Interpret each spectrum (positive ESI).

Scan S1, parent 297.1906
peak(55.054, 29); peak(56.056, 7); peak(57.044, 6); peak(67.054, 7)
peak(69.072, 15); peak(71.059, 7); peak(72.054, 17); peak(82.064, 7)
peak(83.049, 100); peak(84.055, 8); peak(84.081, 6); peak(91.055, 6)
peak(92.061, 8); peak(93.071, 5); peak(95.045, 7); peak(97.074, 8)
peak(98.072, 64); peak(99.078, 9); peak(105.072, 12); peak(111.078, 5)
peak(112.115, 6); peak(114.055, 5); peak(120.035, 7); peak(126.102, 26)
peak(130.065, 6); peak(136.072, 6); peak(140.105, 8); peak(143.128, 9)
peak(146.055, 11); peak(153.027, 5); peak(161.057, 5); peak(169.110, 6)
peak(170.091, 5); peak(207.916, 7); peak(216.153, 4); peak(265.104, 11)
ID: Low-mass fragments fit 114.055 C5H8NO2+, 84.081 C5H10N+, 67.054 C5H7+, 57.044 C2H5N2+, 55.054 C4H7+. Ranked ion formulas (unconfirmed): C14H25N4O3+ 0.15. Retention time: 68 s.

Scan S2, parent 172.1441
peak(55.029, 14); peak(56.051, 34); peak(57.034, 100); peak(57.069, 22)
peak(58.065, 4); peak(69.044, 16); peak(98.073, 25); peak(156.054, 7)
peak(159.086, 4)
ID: C8H18N3O+; most likely C8H17N3O as [M+H]+. No structure assigned. Confidence 0.77. Retention time: 60 s.
Peak assignments: 69.044 = C3H5N2+ | 58.065 = C3H8N+ | 57.069 = C4H9+ | 57.034 = C3H5O+ | 55.029 = C2H3N2+

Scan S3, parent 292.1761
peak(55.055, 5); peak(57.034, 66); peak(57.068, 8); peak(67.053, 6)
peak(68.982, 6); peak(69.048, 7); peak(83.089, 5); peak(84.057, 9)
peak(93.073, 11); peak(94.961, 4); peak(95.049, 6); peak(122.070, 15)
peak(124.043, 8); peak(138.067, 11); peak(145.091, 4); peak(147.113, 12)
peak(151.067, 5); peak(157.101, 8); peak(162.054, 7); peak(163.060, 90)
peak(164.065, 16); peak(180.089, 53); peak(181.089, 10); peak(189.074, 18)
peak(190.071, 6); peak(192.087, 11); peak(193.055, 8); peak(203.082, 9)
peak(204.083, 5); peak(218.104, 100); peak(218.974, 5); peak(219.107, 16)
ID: Low-mass fragments fit 157.101 C12H13+, 57.068 C4H9+, 57.034 C3H5O+. Retention time: 79 s.

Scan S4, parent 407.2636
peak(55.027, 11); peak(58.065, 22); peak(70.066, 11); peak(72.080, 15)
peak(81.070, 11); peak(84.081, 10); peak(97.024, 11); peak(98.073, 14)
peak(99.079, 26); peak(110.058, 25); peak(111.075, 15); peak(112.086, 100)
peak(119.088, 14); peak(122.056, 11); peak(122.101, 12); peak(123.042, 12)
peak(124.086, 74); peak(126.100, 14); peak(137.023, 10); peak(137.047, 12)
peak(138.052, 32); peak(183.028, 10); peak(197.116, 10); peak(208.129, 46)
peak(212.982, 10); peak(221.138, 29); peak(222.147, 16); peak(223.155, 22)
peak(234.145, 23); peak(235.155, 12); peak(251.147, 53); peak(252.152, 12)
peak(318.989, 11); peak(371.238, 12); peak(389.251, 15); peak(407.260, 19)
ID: Low-mass fragments fit 84.081 C5H10N+, 81.070 C6H9+, 72.080 C4H10N+, 70.066 C4H8N+, 58.065 C3H8N+. Retention time: 68 s.

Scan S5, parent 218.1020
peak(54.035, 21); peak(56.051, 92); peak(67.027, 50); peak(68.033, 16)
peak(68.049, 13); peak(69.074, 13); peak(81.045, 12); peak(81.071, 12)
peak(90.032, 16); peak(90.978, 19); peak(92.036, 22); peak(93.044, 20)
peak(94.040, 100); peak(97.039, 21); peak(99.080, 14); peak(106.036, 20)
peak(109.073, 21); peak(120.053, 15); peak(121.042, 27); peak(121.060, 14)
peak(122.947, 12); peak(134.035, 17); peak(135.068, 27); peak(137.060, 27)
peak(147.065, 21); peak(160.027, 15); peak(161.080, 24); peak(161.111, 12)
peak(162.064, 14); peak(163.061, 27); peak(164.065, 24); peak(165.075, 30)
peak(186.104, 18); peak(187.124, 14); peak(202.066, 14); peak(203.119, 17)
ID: Mass differences fit C6H10O5 to 56.051. Low-mass fragments fit 81.071 C6H9+, 81.045 C4H5N2+, 68.049 C4H6N+. Retention time: 77 s.

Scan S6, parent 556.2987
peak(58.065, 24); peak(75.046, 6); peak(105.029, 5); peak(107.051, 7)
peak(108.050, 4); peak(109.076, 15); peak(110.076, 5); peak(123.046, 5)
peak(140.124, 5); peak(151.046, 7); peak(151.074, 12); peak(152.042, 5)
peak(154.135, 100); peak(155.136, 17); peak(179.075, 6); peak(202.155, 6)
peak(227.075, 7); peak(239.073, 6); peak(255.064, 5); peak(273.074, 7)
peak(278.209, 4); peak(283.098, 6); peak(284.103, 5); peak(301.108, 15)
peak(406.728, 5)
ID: Low-mass fragments fit 109.076 C6H9N2+, 58.065 C3H8N+. Retention time: 74 s.

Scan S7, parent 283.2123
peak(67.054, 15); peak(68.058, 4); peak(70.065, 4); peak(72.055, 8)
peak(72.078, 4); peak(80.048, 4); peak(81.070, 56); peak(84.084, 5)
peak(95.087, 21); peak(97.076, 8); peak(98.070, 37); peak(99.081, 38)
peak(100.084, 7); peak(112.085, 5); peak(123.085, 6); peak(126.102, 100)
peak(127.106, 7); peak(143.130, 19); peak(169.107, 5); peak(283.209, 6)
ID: Low-mass fragments fit 97.076 C5H9N2+, 95.087 C7H11+, 81.070 C6H9+, 67.054 C5H7+. Ranked ion formulas (unconfirmed): C14H27N4O2+ 0.26. Retention time: 64 s.

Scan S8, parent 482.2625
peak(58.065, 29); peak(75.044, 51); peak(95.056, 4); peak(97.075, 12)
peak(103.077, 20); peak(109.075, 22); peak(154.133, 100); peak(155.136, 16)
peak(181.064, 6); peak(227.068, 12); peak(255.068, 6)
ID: Low-mass fragments fit 75.044 C3H7O2+, 58.065 C3H8N+. Retention time: 79 s.

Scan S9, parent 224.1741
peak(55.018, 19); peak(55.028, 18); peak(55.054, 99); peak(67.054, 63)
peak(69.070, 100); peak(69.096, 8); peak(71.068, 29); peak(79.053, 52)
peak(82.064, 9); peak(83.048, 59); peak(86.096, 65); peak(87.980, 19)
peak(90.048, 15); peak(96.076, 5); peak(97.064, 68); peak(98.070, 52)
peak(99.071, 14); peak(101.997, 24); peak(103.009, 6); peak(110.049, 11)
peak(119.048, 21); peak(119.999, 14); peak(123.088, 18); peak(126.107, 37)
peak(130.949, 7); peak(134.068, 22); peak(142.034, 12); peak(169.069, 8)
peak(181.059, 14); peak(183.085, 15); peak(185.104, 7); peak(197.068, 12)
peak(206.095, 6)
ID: Low-mass fragments fit 86.096 C5H12N+, 69.070 C5H9+, 55.054 C4H7+, 55.028 C2H3N2+, 55.018 C3H3O+. Often a marker: 86.096 (leucine or isoleucine immonium); isomers are possible. Ranked ion formulas (unconfirmed): C12H22N3O+ 0.14. Retention time: 69 s.

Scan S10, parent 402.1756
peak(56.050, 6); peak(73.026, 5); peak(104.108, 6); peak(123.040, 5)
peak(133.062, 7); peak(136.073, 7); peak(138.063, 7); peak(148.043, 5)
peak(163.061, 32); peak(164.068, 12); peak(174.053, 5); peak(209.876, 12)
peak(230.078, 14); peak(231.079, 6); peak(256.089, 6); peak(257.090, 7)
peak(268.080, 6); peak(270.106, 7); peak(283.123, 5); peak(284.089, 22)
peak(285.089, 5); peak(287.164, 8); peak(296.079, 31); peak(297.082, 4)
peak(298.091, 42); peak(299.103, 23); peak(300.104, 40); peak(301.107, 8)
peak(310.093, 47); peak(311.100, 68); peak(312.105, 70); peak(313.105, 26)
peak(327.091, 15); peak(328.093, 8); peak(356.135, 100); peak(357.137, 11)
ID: Mass differences fit C2H6O to 356.135. Low-mass fragments fit 104.108 C5H14NO+, 56.050 C3H6N+. Retention time: 63 s.

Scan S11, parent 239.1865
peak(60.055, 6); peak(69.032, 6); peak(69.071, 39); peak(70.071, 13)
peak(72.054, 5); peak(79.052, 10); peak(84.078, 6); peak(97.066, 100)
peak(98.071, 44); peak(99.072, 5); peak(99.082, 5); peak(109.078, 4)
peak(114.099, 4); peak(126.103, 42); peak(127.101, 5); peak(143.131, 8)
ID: Ranked ion formulas (unconfirmed): C12H23N4O+ 0.17. Retention time: 66 s.

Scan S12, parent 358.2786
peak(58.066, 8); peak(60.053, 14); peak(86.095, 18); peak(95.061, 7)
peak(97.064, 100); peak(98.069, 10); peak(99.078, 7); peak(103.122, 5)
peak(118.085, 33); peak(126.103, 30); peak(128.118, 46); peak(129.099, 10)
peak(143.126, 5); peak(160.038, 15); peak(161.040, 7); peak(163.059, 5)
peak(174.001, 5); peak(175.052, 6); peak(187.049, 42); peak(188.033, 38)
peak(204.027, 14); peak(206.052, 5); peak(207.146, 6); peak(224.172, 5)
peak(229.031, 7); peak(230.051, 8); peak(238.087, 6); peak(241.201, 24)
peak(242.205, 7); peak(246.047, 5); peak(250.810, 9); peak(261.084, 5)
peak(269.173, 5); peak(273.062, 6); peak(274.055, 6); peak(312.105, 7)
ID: Low-mass fragments fit 118.085 C5H12NO2+, 95.061 C5H7N2+, 86.095 C5H12N+, 58.066 C3H8N+. Often a marker: 86.095 (leucine or isoleucine immonium); isomers are possible. Retention time: 70 s.

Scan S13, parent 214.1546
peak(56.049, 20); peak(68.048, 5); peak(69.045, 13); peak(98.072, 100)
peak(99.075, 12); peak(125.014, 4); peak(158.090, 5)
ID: Best ion formula, uncertain: C10H20N3O2+. Confidence 0.73. Retention time: 77 s.
Peak assignments: 98.072 = C4H8N3+ | 69.045 = C3H5N2+ | 68.048 = C4H6N+ | 56.049 = C3H6N+
Ranked candidates for C10H19N3O2 [M+H]+: Guanadrel, NC(N)=NCC1COC2(CCCCC2)O1 13% | something else 87%

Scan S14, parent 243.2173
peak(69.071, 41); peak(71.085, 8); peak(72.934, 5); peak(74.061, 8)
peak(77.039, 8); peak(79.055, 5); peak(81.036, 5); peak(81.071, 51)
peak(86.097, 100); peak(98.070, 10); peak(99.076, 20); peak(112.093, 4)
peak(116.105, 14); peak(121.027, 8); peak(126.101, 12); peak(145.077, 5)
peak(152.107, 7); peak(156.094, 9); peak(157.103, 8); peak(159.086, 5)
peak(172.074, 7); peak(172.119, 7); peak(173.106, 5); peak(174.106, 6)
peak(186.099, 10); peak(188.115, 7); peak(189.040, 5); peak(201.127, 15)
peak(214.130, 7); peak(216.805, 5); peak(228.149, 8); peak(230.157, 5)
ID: Low-mass fragments fit 86.097 C5H12N+, 74.061 C3H8NO+. Often a marker: 86.097 (leucine or isoleucine immonium); isomers are possible. Ranked ion formulas (unconfirmed): C12H27N4O+ 0.18. Retention time: 72 s.

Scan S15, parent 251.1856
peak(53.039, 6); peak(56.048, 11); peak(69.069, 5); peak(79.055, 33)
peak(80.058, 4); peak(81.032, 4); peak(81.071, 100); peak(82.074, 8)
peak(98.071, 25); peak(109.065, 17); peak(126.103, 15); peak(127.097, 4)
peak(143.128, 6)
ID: Low-mass fragments fit 143.128 C6H15N4+, 81.071 C6H9+, 79.055 C6H7+, 56.048 C3H6N+. Ranked ion formulas (unconfirmed): C13H23N4O+ 0.22. Retention time: 75 s.

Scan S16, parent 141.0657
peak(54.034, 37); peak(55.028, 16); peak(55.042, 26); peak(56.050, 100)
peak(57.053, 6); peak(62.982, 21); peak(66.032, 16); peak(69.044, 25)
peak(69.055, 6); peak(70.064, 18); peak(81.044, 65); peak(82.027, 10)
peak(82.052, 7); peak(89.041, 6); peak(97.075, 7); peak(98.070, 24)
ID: C6H9N2O2+; most likely C6H8N2O2 as [M+H]+. No structure assigned. Confidence 0.83. Retention time: 65 s.
Peak assignments: 97.075 = C5H9N2+ loss of CO2 | 81.044 = C4H5N2+ loss of C2H4O2 | 70.064 = C4H8N+ loss of C2HNO2 | 69.044 = C3H5N2+ loss of C3H4O2 | 56.050 = C3H6N+ loss of C3H3NO2 | 55.028 = C2H3N2+ loss of C4H6O2 | 54.034 = C3H4N+ loss of C3H5NO2

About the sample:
Organism listed for the study: Marine sponges, algae and tunicates
Study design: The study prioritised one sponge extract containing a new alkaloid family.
Material: marine sponge n-BuOH extract
Extract: n-BuOH partition of EtOH extract
Method: UPLC-QTOF MS/MS, Agilent 6545
Project: Marine Specimens Lab
